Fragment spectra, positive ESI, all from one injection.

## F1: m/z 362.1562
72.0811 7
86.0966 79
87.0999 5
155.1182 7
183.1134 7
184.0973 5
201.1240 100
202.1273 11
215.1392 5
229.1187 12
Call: [M+H]+ of C14H23N3O8; a weak lead is Asp-Leu-Asp, CC(C)CC(NC(=O)C(N)CC(=O)O)C(=O)NC(CC(=O)O)C(=O)O or something close to it. Confidence 0.52. RT 34 s.
Structure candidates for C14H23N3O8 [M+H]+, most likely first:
  Asp-Ile-Asp, CCC(C)C(NC(=O)C(N)CC(=O)O)C(=O)NC(CC(=O)O)C(=O)O: 0.10
  Asp-Leu-Asp, CC(C)CC(NC(=O)C(N)CC(=O)O)C(=O)NC(CC(=O)O)C(=O)O: 0.08
  CC(C)CC(NC(=O)CC(N)C(=O)O)C(=O)NC(CC(=O)O)C(=O)O (in silico): 0.04
  not listed: 0.78
Assigned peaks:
  72.0811 = C4H10N+
  86.0966 = C5H12N+
  155.1182 = C8H15N2O+
  183.1134 = C9H15N2O2+ (loss of C5H9NO6)
  184.0973 = C9H14NO3+ (loss of C5H10N2O5)
  201.1240 = C9H17N2O3+ (loss of C5H7NO5)
  215.1392 = C10H19N2O3+ (loss of C4H5NO5)
  229.1187 = C10H17N2O4+ (loss of C4H7NO4)

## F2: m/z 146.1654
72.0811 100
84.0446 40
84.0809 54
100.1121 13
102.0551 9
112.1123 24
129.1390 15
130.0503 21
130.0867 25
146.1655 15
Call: [M+H]+ of C7H19N3: spermidine, NCCCCNCCCN. Much of the strong signal is not assigned to this ion. RT 32 s.

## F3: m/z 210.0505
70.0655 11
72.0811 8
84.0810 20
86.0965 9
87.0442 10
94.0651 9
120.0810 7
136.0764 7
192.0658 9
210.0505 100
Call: Small ions: 87.0442 C4H7O2+. No confident formula. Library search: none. RT 32 s.

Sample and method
Organism or sample type: Mus musculus
Acquired on: Q Exactive
Preparation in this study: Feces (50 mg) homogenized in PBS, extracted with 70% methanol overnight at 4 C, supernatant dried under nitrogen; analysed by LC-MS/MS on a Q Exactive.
Run details: treatment: mono-colonized with Lactobacillus gasseri; material: feces
Title: Mono-Colonized GF Reporter Mice
Repository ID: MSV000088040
